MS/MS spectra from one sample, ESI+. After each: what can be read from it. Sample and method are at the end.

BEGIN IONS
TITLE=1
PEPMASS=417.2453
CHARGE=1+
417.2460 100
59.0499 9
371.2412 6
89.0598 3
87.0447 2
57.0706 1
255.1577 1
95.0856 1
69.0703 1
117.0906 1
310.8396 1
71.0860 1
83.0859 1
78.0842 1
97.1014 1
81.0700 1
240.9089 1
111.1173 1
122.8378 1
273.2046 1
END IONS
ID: Losses from the precursor: CH2O2 to 371.2412. Low-mass fragments fit 111.1173 C8H15+, 97.1014 C7H13+, 95.0856 C7H11+, 89.0598 C4H9O2+, 87.0447 C4H7O2+, 83.0859 C6H11+, 81.0700 C6H9+, 71.0860 C5H11+, 69.0703 C5H9+, 57.0706 C4H9+. Often a marker: 89.0598 (polyethylene glycol unit); isomers are possible. Observed at 28.0 min.

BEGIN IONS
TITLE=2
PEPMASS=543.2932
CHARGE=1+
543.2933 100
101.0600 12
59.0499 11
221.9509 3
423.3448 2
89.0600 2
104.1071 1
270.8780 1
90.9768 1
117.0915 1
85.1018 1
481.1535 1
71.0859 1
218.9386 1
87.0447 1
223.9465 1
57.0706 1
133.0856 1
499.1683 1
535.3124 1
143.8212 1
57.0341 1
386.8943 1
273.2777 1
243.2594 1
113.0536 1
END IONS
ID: Low-mass fragments fit 117.0915 C6H13O2+, 104.1071 C5H14NO+, 101.0600 C5H9O2+, 89.0600 C4H9O2+, 87.0447 C4H7O2+, 85.1018 C6H13+, 71.0859 C5H11+, 57.0341 C3H5O+. Often a marker: 89.0600 (polyethylene glycol unit); isomers are possible. Observed at 28.2 min.

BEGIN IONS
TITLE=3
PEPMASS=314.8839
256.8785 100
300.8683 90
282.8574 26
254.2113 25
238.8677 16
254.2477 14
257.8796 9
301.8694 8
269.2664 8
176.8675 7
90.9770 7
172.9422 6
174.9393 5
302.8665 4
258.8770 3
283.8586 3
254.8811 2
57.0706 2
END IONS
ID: Likely inorganic or metal-containing ion. Estimated probability 0.80. Observed at 28.6 min.

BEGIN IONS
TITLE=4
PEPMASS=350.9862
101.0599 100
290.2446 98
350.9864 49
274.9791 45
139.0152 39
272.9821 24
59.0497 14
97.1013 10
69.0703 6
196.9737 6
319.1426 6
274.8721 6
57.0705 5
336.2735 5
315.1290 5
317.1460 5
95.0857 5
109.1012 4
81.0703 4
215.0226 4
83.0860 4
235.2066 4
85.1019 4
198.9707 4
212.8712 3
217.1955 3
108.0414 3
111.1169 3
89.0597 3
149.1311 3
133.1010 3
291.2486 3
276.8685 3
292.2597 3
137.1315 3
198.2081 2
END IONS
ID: Low-mass fragments fit 101.0599 C5H9O2+, 97.1013 C7H13+, 69.0703 C5H9+, 59.0497 C3H7O+, 57.0705 C4H9+. Observed at 28.7 min.

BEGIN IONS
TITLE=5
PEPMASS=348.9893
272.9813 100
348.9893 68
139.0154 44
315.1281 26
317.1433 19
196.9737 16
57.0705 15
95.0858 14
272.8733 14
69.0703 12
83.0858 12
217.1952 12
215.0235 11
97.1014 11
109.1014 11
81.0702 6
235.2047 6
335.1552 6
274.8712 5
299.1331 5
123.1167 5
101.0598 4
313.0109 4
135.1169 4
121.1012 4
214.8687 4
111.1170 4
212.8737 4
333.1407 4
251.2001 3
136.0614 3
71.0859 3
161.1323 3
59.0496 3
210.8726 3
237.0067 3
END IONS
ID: Ion formula probably C9H18Cl3NaO4P+. Observed at 28.7 min.

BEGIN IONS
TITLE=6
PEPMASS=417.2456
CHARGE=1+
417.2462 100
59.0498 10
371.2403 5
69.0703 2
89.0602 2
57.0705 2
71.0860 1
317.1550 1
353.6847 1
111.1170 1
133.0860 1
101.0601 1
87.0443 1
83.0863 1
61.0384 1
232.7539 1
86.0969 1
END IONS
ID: Losses from the precursor: CH2O2 to 371.2403. Low-mass fragments fit 133.0860 C6H13O3+, 111.1170 C8H15+, 101.0601 C5H9O2+, 89.0602 C4H9O2+, 87.0443 C4H7O2+, 86.0969 C5H12N+, 83.0863 C6H11+, 71.0860 C5H11+, 69.0703 C5H9+, 59.0498 C3H7O+, 57.0705 C4H9+. Often a marker: 89.0602 (polyethylene glycol unit); isomers are possible. Observed at 28.7 min.

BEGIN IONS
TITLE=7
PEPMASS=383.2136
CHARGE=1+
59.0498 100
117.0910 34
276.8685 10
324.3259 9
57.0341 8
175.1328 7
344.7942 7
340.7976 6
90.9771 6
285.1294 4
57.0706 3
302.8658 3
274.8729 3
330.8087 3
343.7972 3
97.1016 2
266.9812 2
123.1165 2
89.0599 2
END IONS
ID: Low-mass fragments fit 117.0910 C6H13O2+, 59.0498 C3H7O+, 57.0341 C3H5O+. Observed at 28.8 min.

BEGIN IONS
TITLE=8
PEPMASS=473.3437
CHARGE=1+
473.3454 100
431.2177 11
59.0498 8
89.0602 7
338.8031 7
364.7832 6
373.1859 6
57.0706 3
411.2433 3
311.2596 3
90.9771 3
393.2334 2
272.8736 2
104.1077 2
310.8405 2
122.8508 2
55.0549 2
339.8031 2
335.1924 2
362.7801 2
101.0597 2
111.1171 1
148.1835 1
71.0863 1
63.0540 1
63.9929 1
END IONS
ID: Low-mass fragments fit 111.1171 C8H15+, 104.1077 C5H14NO+, 101.0597 C5H9O2+, 89.0602 C4H9O2+, 59.0498 C3H7O+, 57.0706 C4H9+, 55.0549 C4H7+. Often a marker: 104.1077 (choline), 89.0602 (polyethylene glycol unit); isomers are possible. Observed at 28.9 min.

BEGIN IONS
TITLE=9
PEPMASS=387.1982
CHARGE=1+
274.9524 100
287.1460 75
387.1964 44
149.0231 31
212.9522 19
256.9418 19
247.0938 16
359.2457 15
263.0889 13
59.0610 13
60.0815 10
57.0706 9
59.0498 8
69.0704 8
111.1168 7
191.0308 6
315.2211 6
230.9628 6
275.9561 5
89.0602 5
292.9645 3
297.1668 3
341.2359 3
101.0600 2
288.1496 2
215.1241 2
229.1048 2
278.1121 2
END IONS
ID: Low-mass fragments fit 111.1168 C8H15+, 89.0602 C4H9O2+, 69.0704 C5H9+, 60.0815 C3H10N+, 59.0610 C2H7N2+, 59.0498 C3H7O+, 57.0706 C4H9+. Observed at 29.0 min.

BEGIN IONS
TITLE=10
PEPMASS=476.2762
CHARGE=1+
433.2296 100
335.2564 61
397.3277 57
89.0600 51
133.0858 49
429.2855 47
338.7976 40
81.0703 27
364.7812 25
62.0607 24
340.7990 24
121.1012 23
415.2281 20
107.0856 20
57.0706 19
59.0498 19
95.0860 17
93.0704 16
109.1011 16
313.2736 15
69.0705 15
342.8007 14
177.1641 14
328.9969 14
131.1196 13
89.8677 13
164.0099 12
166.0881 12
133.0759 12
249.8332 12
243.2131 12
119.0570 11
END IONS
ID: Ion formula probably C21H44NNaO7P+. Another ion of the same compound would help confirm this. Estimated probability 0.69. Observed at 29.3 min.
Annotated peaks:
- 57.0706: C4H9+
- 59.0498: C3H7O+
- 62.0607: C2H8NO+
- 69.0705: C5H9+
- 81.0703: C6H9+
- 89.0600: C4H9O2+
- 93.0704: C7H9+
- 95.0860: C7H11+
- 107.0856: C8H11+
- 109.1011: C8H13+
- 121.1012: C9H13+
- 133.0858: C6H13O3+
- 177.1641: C13H21+
- 313.2736: C19H37O3+
- 335.2564: C19H36NaO3+

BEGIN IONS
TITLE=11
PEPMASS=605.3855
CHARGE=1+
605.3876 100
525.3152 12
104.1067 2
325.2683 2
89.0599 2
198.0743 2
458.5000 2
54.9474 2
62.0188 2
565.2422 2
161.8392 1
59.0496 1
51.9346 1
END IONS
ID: Low-mass fragments fit 104.1067 C5H14NO+, 89.0599 C4H9O2+, 59.0496 C3H7O+. Often a marker: 104.1067 (choline), 89.0599 (polyethylene glycol unit); isomers are possible. Observed at 29.3 min.

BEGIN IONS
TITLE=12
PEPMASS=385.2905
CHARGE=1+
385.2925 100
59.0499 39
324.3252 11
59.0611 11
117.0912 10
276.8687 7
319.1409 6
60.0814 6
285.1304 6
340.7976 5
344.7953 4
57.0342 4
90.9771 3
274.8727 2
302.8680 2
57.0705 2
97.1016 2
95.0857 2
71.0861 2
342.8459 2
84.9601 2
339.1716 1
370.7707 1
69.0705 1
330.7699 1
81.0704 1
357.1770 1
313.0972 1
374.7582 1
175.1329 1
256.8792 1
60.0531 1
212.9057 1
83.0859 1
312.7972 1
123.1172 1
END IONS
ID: Low-mass fragments fit 117.0912 C6H13O2+, 60.0814 C3H10N+, 59.0611 C2H7N2+, 59.0499 C3H7O+, 57.0342 C3H5O+. Observed at 29.6 min.

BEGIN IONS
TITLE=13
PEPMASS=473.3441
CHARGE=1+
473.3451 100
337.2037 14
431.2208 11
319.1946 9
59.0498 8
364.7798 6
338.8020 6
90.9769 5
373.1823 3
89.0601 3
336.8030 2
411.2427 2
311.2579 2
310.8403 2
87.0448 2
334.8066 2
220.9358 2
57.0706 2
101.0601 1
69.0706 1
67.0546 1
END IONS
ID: Low-mass fragments fit 101.0601 C5H9O2+, 89.0601 C4H9O2+, 87.0448 C4H7O2+, 67.0546 C5H7+, 59.0498 C3H7O+, 57.0706 C4H9+. Often a marker: 89.0601 (polyethylene glycol unit); isomers are possible. Observed at 29.8 min.

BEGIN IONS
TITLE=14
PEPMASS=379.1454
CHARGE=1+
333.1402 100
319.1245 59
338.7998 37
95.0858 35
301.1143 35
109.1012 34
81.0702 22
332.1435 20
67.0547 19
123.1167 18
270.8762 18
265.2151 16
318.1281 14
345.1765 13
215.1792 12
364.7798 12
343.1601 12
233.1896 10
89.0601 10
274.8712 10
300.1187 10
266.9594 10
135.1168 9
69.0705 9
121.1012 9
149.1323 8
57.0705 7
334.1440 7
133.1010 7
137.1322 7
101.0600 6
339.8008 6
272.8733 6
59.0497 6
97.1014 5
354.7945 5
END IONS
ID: Losses from the precursor: CH2O2 to 333.1402, C2H4O2 to 319.1245. Low-mass fragments fit 149.1323 C11H17+, 135.1168 C10H15+, 133.1010 C10H13+, 123.1167 C9H15+, 121.1012 C9H13+, 109.1012 C8H13+, 101.0600 C5H9O2+, 97.1014 C7H13+, 95.0858 C7H11+, 89.0601 C4H9O2+, 81.0702 C6H9+, 69.0705 C5H9+, 67.0547 C5H7+, 59.0497 C3H7O+, 57.0705 C4H9+. Observed at 29.9 min.

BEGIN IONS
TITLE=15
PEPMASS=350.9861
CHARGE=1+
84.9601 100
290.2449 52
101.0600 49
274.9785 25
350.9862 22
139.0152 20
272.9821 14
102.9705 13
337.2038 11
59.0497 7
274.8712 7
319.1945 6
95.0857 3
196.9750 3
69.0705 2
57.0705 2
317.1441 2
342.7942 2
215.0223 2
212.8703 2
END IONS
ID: Low-mass fragments fit 101.0600 C5H9O2+, 59.0497 C3H7O+. Observed at 30.0 min.

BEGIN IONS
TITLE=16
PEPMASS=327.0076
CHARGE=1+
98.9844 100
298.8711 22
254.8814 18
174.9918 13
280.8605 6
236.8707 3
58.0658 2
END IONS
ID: Ion formula probably C9H19Cl3O4P+. Estimated probability 0.66. Observed at 30.0 min.
Structure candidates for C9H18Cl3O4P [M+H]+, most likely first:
- Tris(1-chloro-2-propyl)phosphate, CC(CCl)OP(=O)(OC(C)CCl)OC(C)CCl (22%)
- none of these (78%)

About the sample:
Species: Bathymodiolus brooksi
Acquired on: Q Exactive
Preparation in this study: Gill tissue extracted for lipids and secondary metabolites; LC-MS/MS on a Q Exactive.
Run details: material: gill tissue
Study: Bathymodiolus comp
